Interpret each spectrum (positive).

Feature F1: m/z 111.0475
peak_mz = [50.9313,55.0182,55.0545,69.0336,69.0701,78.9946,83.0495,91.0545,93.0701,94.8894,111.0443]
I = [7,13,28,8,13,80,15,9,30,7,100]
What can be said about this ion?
Unknown. Observed at 19.0 min.

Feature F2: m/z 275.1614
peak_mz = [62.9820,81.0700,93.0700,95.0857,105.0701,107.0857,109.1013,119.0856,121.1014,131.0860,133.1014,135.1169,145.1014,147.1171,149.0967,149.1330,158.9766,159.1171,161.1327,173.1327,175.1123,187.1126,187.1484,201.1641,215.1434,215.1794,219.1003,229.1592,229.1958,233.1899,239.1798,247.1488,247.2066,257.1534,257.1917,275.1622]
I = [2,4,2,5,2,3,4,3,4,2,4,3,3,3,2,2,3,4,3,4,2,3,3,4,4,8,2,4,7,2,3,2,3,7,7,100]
label = ["","C6H9+","C7H9+","C7H11+","C8H9+","C8H11+","C8H13+","C9H11+","C9H13+","C10H11+","C10H13+","C10H15+","C11H13+","C11H15+","C10H13O+","C11H17+","","C12H15+","C12H17+","C13H17+","C12H15O+","C13H15O+","C14H19+","C15H21+","C15H19O+","","C11H16NaO3+","","","","","","","","","precursor"]
Identity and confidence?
The ion is C15H24NaO3+. Another ion of the same compound would help confirm this. Observed at 19.0 min.

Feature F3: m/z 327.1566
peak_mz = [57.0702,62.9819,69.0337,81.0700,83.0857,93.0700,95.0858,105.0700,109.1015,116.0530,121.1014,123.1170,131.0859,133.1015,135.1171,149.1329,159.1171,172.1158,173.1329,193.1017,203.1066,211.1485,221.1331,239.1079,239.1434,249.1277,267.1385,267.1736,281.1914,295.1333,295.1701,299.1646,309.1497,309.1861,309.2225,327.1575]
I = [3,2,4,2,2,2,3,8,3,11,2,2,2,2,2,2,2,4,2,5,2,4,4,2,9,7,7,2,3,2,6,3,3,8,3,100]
label = ["C4H9+","","C4H5O+","C6H9+","C6H11+","C7H9+","C7H11+","C8H9+","C8H13+","","C9H13+","C9H15+","C10H11+","C10H13+","C10H15+","C11H17+","C12H15+","","C13H17+","C15H13+","C13H15O2+","C16H19+","C17H17+","C16H15O2+","C17H19O+","C18H17O+","C18H19O2+","","","","","","","","","precursor"]
What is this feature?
Ion C18H24NaO4+, likely [M+Na]+ of C18H24O4; structure open. Observed at 19.1 min.
Candidates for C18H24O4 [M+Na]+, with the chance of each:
- 0.14 Estetrol, CC12CCC3c4ccc(O)cc4CCC3C1C(O)C(O)C2O
- 0.05 CC12CCC3c4ccc(O)cc4CC(O)C3C1CC(O)C2O
- 0.03 CC(C)C12OC1C=C1C3(C)CCC(O)CC3CC3OC13C2=O
- 0.78 none of these

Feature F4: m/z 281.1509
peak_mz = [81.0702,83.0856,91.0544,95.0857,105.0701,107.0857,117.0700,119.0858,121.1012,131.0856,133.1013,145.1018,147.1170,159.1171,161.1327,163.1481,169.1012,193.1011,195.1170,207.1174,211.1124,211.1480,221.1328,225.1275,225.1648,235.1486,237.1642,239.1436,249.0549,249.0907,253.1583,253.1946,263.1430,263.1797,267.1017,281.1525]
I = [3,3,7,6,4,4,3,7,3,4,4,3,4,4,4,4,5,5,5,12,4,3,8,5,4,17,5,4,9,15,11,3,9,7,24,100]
label = ["C6H9+","C6H11+","C7H7+","C7H11+","C8H9+","C8H11+","C9H9+","C9H11+","C9H13+","C10H11+","C10H13+","C11H13+","C11H15+","C12H15+","C12H17+","C12H19+","C13H13+","C15H13+","C15H15+","C16H15+","C15H15O+","C16H19+","C17H17+","C16H17O+","","","","C17H19O+","","","","","","","","precursor"]
Which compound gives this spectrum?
The ion is C17H22NaO2+. Another ion of the same compound would help confirm this. Observed at 19.1 min.

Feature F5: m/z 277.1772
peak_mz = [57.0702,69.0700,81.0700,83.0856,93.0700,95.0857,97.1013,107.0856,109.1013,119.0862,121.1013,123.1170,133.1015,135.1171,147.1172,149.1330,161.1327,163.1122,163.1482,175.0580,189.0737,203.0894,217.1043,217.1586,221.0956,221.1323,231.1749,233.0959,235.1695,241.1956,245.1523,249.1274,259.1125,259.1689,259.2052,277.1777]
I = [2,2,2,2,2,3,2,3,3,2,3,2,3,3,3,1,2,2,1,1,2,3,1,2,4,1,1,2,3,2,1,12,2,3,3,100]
label = ["C4H9+","C5H9+","C6H9+","C6H11+","C7H9+","C7H11+","C7H13+","C8H11+","C8H13+","C9H11+","C9H13+","C9H15+","C10H13+","C10H15+","C11H15+","C11H17+","C12H17+","C11H15O+","C12H19+","","","","","C15H21O+","","","","","C15H23O2+","","C14H22NaO2+","","","","","precursor"]
Identity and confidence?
Tentative composition C15H26NaO3+. This scan alone may not settle the call. Observed at 19.1 min.

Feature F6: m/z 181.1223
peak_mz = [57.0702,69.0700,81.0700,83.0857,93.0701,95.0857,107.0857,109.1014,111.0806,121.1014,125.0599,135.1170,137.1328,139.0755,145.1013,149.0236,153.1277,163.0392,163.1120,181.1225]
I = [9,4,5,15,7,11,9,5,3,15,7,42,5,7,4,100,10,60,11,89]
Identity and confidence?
The ion is C11H17O2+. Observed at 19.1 min.

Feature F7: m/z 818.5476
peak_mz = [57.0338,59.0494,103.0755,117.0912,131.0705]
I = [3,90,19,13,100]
label = ["","C3H7O+","C5H11O2+","C6H13O2+","C6H11O3+"]
Which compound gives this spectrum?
Tentative composition C39H80NO16+. Observed at 19.1 min.

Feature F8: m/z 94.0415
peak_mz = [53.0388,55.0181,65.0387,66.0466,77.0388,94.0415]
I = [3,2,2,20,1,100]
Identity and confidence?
Precursor loses CO to 66.0466. Fragments with one fitting formula: 77.0388 C6H5+, 65.0387 C5H5+, 55.0181 C3H3O+, 53.0388 C4H5+. Observed at 19.1 min.

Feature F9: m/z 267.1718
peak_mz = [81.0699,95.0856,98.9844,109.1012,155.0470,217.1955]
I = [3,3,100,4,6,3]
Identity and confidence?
Tentative formulas, best first: C12H28O4P+ (score 0.71, explains 62%); C14H28KO2+ (score 0.15, explains 62%); C17H24NaO+ (score 0.13, explains 73%). If right, neutral C12H27O4P, [M+H]+. Assuming C12H28O4P+: fragment formulas: 155.0470 C4H12O4P+, 109.1012 C8H13+, 98.9844 H4O4P+. Observed at 19.1 min.

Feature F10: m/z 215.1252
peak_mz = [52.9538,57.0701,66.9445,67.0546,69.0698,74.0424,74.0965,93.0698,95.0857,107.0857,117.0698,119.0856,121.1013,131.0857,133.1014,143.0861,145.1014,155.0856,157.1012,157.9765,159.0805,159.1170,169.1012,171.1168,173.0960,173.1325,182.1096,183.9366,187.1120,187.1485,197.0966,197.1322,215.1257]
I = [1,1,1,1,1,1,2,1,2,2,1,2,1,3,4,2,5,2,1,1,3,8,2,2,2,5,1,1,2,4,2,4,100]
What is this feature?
Fragments with one fitting formula: 74.0965 C4H12N+, 57.0701 C4H9+. Observed at 19.2 min.

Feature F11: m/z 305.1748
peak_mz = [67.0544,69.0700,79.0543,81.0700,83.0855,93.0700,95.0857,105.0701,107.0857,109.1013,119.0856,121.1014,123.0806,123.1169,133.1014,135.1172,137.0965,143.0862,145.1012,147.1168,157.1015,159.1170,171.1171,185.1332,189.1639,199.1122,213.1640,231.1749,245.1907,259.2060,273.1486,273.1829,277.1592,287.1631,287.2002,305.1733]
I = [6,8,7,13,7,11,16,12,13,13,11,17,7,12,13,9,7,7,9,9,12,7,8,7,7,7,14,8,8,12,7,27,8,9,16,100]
label = ["C5H7+","C5H9+","C6H7+","C6H9+","C6H11+","C7H9+","C7H11+","C8H9+","C8H11+","C8H13+","C9H11+","C9H13+","C8H11O+","C9H15+","C10H13+","C10H15+","C9H13O+","C11H11+","C11H13+","C11H15+","C12H13+","C12H15+","C13H15+","C14H17+","C14H21+","C14H15O+","C16H21+","C16H23O+","","","C17H21O3+","","","","","precursor"]
Best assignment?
Tentative composition C18H25O4+. This scan alone may not settle the call. Observed at 19.2 min.

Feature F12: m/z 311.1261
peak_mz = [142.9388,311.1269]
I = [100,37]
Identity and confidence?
Tentative formulas, best first: C13H28O2PS2+ (score 0.10, explains 78%). Observed at 19.2 min.

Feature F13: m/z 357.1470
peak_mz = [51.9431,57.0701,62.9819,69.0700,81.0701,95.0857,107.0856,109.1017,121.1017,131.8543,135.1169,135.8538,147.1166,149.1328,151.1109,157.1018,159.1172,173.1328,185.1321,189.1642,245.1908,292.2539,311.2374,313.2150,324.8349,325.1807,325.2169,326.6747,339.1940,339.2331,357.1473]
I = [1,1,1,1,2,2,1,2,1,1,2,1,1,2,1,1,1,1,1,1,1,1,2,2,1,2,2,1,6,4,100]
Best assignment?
Fragments with one fitting formula: 173.1328 C13H17+, 159.1172 C12H15+, 157.1018 C12H13+, 149.1328 C11H17+, 147.1166 C11H15+, 135.1169 C10H15+, 121.1017 C9H13+, 109.1017 C8H13+, 107.0856 C8H11+, 95.0857 C7H11+, 81.0701 C6H9+, 69.0700 C5H9+, 57.0701 C4H9+. Observed at 19.2 min.

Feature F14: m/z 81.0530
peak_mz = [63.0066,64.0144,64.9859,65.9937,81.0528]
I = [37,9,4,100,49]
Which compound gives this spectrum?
Tentative composition C5H6N+. The selected precursor is its M+1 isotope peak. Observed at 19.2 min.

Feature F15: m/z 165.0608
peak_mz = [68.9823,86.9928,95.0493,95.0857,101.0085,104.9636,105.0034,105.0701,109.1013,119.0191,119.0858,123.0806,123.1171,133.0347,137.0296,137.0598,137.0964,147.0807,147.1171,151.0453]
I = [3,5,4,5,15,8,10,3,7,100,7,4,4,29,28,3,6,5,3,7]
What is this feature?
Reads as magnesium adduct ion (MgC4H13O5+). Observed at 19.2 min.

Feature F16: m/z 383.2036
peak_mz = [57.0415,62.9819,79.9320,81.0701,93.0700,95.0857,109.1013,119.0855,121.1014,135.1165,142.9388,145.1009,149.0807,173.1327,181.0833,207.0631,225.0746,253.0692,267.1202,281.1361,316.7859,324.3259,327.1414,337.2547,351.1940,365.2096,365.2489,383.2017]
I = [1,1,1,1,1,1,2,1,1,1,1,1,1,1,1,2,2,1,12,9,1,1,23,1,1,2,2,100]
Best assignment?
Precursor loses C4H8 to 327.1414. Fragments with one fitting formula: 109.1013 C8H13+, 95.0857 C7H11+. Tentative formulas, best first: C24H31O2S+ (score 0.31, explains 62%); C18H32NaO7+ (score 0.13, explains 71%). Observed at 19.3 min.

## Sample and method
Instrument: Q Exactive HF
Study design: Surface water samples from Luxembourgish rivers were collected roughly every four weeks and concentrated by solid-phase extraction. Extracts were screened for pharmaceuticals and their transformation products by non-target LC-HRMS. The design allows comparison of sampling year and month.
Setting: river, Luxembourg monitoring
Extract: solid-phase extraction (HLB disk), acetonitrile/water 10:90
Method: LC-HRMS Q Exactive HF, positive mode
Material: river surface water
Title: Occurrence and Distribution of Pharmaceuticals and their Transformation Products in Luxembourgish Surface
